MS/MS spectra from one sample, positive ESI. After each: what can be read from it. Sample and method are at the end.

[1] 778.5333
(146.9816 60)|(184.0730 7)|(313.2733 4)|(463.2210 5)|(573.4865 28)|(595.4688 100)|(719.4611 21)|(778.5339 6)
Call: Best ion formula, uncertain: C42H78NNaO8P+. Likely class: Glycerophospholipids. RT = 18.0 min.
Peak formulas, by exact mass: 146.9816 C2H5NaO4P+ | 463.2210 C23H37NaO6P+ | 573.4865 C37H65O4+ | 719.4611 C39H69NaO8P+ (loss of C3H9N) | 778.5339 C42H78NNaO8P+ (precursor)

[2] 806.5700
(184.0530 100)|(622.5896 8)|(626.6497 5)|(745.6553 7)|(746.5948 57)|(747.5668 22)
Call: Best ion formula, uncertain: C46H81NO8P+. RT = 18.0 min

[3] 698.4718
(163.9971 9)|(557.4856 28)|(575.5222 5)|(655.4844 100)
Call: The ion is C36H70NNaO8P+. A better scan would help confirm this. Much of the strong signal is not assigned to this ion. RT = 18.2 min

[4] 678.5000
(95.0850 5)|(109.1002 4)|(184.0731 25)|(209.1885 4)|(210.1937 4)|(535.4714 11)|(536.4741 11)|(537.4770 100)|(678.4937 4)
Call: Best ion formula, uncertain: C44H69ClNO2+. A better scan would help confirm this. RT = 18.2 min

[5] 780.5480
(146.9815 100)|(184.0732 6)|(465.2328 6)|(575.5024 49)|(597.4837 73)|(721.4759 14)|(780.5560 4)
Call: Ion C42H80NNaO8P+, likely [M+Na]+ of C42H80NO8P; structure open. RT = 19.1 min.
Peak formulas, by exact mass: 146.9815 C2H5NaO4P+ | 575.5024 C37H67O4+ | 721.4759 C39H71NaO8P+ (loss of C3H9N) | 780.5560 C42H80NNaO8P+ (precursor)

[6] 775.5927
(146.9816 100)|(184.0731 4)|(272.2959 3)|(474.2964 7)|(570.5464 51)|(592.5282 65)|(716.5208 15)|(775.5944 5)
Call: Best ion formula, uncertain: C42H84N2O8P+. A better scan would help confirm this. RT = 19.4 min.
Peak formulas, by exact mass: 474.2964 C24H45NO6P+ | 592.5282 C37H70NO4+ (loss of C5H14NO4P) | 716.5208 C39H75NO8P+ (loss of C3H9N) | 775.5944 C42H84N2O8P+ (precursor)

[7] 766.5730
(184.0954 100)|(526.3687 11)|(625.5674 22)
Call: Best ion formula, uncertain: C44H81NO7P+. A better scan would help confirm this. RT = 19.7 min

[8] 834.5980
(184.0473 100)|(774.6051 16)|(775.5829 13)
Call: Best ion formula, uncertain: C48H85NO8P+. A better scan would help confirm this. Much of the strong signal is not assigned to this ion. RT = 20.2 min

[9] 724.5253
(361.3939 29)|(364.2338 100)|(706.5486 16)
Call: Best ion formula, uncertain: C41H75NO7P+. A better scan would help confirm this. RT = 20.2 min

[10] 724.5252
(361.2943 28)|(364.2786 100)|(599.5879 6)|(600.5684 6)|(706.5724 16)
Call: Best ion formula, uncertain: C41H75NO7P+. A better scan would help confirm this. RT = 20.4 min

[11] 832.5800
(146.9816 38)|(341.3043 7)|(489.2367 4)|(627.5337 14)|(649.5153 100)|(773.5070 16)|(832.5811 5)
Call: A weak lead: PC 38:4, C46H84NO8P, [M+Na]+. RT = 20.9 min.
Peak formulas, by exact mass: 146.9816 C2H5NaO4P+ | 341.3043 C21H41O3+ | 627.5337 C41H71O4+ | 773.5070 C43H75NaO8P+ (loss of C3H9N) | 832.5811 C46H84NNaO8P+ (precursor)

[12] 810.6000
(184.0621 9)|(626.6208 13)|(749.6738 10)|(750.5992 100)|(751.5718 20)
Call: Best ion formula, uncertain: C46H85NO8P+. RT = 21.0 min

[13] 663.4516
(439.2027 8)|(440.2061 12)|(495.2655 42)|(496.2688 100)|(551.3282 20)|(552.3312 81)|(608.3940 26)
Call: [M+H]+ of C42H63O4P, probably Tris(2,4-di-tert-butylphenyl)phosphate, CC(C)(C)c1ccc(OP(=O)(Oc2ccc(C(C)(C)C)cc2C(C)(C)C)Oc2ccc(C(C)(C)C)cc2C(C)(C)C)c(C(C)(C)C)c1. RT = 21.2 min

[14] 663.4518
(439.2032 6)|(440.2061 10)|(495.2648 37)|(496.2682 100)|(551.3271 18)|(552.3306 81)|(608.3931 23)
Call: [M+H]+ of C42H63O4P, probably Tris(2,4-di-tert-butylphenyl)phosphate, CC(C)(C)c1ccc(OP(=O)(Oc2ccc(C(C)(C)C)cc2C(C)(C)C)Oc2ccc(C(C)(C)C)cc2C(C)(C)C)c(C(C)(C)C)c1. Much of the strong signal is not assigned to this ion. RT = 21.3 min

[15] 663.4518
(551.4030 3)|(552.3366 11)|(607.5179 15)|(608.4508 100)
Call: The ion is C42H64O4P+. A better scan would help confirm this. Much of the strong signal is not assigned to this ion. RT = 21.3 min

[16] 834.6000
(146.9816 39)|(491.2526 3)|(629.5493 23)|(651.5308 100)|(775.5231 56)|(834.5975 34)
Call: Best ion formula, uncertain: C46H86NNaO8P+. Likely class: Glycerophospholipids. RT = 21.5 min.
Peak formulas, by exact mass: 146.9816 C2H5NaO4P+ | 629.5493 C41H73O4+ | 775.5231 C43H77NaO8P+ (loss of C3H9N) | 834.5975 C46H86NNaO8P+ (precursor)

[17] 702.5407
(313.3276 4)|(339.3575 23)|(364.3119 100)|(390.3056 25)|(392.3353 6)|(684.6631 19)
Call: The ion is C39H77NO7P+. Likely class: Glycerophospholipids. A better scan would help confirm this. RT = 21.8 min

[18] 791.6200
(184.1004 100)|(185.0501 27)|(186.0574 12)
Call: Best ion formula, uncertain: C47H84NO8+. What was isolated is the M+1 isotope of that ion. RT = 22.2 min

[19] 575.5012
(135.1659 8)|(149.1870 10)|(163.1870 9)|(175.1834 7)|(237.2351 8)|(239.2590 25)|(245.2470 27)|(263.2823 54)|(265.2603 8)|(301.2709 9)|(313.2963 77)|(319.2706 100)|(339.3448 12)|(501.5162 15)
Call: The ion is C37H67O4+. A better scan would help confirm this. RT = 22.4 min

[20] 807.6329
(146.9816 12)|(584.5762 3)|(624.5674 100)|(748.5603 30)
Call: A weak lead: SM 40:2;O2, C45H89N2O6P, [M+Na]+. RT = 22.4 min.
Peak formulas, by exact mass: 146.9816 C2H5NaO4P+ | 624.5674 C40H75NNaO2+ (loss of C5H14NO4P) | 748.5603 C42H80NNaO6P+ (loss of C3H9N)

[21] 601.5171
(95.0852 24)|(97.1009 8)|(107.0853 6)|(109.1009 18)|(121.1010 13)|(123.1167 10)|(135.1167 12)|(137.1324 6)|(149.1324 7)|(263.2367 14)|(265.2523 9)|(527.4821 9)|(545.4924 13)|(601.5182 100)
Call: Best ion formula, uncertain: C39H69O4+. RT = 22.5 min.
Peak formulas, by exact mass: 95.0852 C7H11+ | 97.1009 C7H13+ | 107.0853 C8H11+ | 109.1009 C8H13+ | 121.1010 C9H13+ | 123.1167 C9H15+ | 135.1167 C10H15+ | 137.1324 C10H17+ | 149.1324 C11H17+ | 263.2367 C18H31O+ | 265.2523 C18H33O+ | 527.4821 C36H63O2+ (loss of C3H6O2) | 545.4924 C36H65O3+ (loss of C3H4O) | 601.5182 C39H69O4+ (precursor)

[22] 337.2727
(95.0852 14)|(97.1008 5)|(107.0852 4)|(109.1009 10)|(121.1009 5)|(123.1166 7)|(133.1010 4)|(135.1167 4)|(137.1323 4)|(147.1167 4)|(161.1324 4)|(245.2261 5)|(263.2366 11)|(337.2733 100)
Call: A weak lead: MG 18:2, C21H38O4, [M+H-H2O]+. RT = 22.6 min.
Peak formulas, by exact mass: 95.0852 C7H11+ | 97.1008 C7H13+ | 107.0852 C8H11+ | 109.1009 C8H13+ | 121.1009 C9H13+ | 123.1166 C9H15+ | 133.1010 C10H13+ | 135.1167 C10H15+ | 137.1323 C10H17+ | 147.1167 C11H15+ (loss of C10H22O3) | 161.1324 C12H17+ (loss of C9H20O3) | 245.2261 C18H29+ (loss of C3H8O3) | 263.2366 C18H31O+ (loss of C3H6O2) | 337.2733 C21H37O3+ (precursor)

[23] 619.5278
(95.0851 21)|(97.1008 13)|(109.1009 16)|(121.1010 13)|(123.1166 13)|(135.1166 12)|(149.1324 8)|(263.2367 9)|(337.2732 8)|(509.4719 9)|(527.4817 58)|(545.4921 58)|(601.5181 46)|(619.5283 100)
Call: Ion C39H71O5+, likely [M+H]+ of C39H70O5; structure open. RT = 22.6 min.
Peak formulas, by exact mass: 95.0851 C7H11+ | 97.1008 C7H13+ | 109.1009 C8H13+ | 121.1010 C9H13+ | 123.1166 C9H15+ | 135.1166 C10H15+ | 149.1324 C11H17+ | 263.2367 C18H31O+ | 337.2732 C21H37O3+ | 509.4719 C36H61O+ (loss of C3H10O4) | 527.4817 C36H63O2+ (loss of C3H8O3) | 545.4921 C36H65O3+ (loss of C3H6O2) | 601.5181 C39H69O4+ (loss of H2O) | 619.5283 C39H71O5+ (precursor)

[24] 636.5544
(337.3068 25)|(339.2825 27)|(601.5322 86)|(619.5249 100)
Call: Best ion formula, uncertain: C39H74NO5+. A better scan would help confirm this. RT = 22.7 min

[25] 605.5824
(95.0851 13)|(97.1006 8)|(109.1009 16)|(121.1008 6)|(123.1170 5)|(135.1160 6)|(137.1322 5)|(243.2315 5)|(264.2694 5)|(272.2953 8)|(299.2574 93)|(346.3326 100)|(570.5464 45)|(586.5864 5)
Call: Reads as inorganic or metal-containing ion. A better scan would help confirm this. RT = 22.7 min

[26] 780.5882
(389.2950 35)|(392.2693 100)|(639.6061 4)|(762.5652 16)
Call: Best ion formula, uncertain: C45H83NO7P+. Likely class: Glycerophospholipids. RT = 22.8 min

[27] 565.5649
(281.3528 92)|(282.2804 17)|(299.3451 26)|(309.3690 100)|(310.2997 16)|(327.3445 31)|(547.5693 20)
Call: The ion is C36H73N2O2+. A better scan would help confirm this. Much of the strong signal is not assigned to this ion. RT = 22.9 min

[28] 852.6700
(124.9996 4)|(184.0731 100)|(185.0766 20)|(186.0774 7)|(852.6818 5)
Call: Probably PC O-42:5, C50H92NO7P, as [M+H]+. What was isolated is the M+2 isotope of that ion. RT = 23.0 min

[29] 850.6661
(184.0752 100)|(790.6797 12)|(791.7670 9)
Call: Probably PC O-42:5, C50H92NO7P, as [M+H]+. RT = 23.1 min.
Peak formulas, by exact mass: 184.0752 C12H10NO+

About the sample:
Mass spectrometer: LTQ Velos ETD
Sample: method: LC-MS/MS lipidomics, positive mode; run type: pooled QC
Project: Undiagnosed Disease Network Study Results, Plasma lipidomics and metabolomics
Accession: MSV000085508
